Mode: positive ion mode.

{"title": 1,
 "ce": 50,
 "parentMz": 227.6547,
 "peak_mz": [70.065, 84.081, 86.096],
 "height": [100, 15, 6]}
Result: Not annotated. RT = 9.5 min

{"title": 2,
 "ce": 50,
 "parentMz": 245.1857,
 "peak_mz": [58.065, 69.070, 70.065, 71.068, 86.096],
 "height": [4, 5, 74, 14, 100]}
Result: [M+H]+ of C12H24N2O3; a weak lead is H-Leu-Ile-OH, CCC(C)C(NC(=O)C(N)CC(C)C)C(=O)O or something close to it. Likely class: Carboxylic acids and derivatives. Confidence 0.56. RT = 9.5 min

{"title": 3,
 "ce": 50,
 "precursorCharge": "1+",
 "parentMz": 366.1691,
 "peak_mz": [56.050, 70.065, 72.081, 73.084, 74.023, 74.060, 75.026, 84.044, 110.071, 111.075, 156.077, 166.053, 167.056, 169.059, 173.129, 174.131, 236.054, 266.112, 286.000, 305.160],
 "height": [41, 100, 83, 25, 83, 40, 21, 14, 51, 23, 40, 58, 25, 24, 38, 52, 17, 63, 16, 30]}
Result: Likely formula C14H27N3O6S ([M+H]+, ion C14H28N3O6S+). Likely class: Polypeptides. This scan alone may not settle the call. Confidence 0.92. RT = 9.5 min.
Ranked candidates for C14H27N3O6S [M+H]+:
  CC(C)C(NC(=O)C(N)C(C)O)C(=O)NC(CCS(C)=O)C(=O)O (in silico) 0.16
  not listed 0.84

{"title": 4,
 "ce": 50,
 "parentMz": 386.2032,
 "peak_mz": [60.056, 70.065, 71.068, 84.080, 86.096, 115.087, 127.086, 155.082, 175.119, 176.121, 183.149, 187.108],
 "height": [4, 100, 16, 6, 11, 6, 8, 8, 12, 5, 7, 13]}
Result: Likely formula C16H27N5O6 ([M+H]+, ion C16H28N5O6+). Likely class: Polypeptides. Confidence 0.82. RT = 9.5 min.
Ranked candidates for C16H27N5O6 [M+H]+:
  CC(N)C(=O)NC(C)C(=O)NCC(=O)N1CCCC1C(=O)NC(C)C(=O)O (in silico) 0.17
  not listed 0.83

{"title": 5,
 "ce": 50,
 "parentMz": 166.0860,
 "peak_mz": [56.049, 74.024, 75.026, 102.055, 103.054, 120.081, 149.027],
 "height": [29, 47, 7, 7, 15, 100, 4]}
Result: Precursor loses CH2O2 to 120.081. Composition C9H12NO2+; not identified further. Likely class: Carboxylic acids and derivatives. This scan alone may not settle the call. Confidence 0.98. RT = 9.5 min

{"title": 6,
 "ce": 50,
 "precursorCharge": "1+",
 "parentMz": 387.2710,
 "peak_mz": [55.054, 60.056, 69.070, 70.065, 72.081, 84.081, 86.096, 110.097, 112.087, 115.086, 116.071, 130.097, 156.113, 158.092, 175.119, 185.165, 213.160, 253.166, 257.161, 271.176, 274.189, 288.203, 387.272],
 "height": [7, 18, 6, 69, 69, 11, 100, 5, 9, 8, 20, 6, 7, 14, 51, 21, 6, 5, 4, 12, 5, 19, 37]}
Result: [M+H]+ of C17H34N6O4; a weak lead is VIR, CCC(C)C(NC(=O)C(N)C(C)C)C(=O)NC(CCCN=C(N)N)C(=O)O or something close to it. Likely class: Polypeptides. Confidence 0.52. RT = 9.5 min.
Ranked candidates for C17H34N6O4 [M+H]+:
  VIR, CCC(C)C(NC(=O)C(N)C(C)C)C(=O)NC(CCCN=C(N)N)C(=O)O 0.18
  valylleucylarginine, CC(C)CC(NC(=O)C(N)C(C)C)C(=O)NC(CCCN=C(N)N)C(=O)O 0.10
  not listed 0.72

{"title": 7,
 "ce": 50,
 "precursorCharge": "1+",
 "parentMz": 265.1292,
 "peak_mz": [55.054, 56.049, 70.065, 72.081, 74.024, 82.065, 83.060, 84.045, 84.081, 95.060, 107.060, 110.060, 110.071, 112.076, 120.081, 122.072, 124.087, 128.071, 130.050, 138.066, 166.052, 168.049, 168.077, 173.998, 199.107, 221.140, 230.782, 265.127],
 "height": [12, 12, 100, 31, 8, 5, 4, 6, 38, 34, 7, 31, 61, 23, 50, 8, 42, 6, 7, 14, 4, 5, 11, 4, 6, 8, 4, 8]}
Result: Assigned ions: 124.087 C6H10N3+, 120.081 C8H10N+, 110.071 C5H8N3+, 95.060 C5H7N2+, 84.081 C5H10N+, 70.065 C4H8N+. Tentative composition C12H17N4O3+. Confidence 0.76. RT = 9.5 min

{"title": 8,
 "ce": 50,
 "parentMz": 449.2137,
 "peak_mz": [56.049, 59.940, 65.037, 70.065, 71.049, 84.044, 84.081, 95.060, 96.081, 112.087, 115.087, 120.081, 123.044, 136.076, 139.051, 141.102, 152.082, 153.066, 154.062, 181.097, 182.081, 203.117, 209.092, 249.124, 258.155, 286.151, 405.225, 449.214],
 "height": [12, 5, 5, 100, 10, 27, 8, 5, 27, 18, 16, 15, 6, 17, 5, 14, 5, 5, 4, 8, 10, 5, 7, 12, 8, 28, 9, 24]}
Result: Tentative composition C20H29N6O6+. Confidence 0.82. RT = 9.5 min

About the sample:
Source: Escherichia coli
MS platform: Thermo Orbitrap Exploris 240
Sample metadata: material: culture supernatant; strain: clinical isolate; dose: 4x MIC; time: 4 h
Study: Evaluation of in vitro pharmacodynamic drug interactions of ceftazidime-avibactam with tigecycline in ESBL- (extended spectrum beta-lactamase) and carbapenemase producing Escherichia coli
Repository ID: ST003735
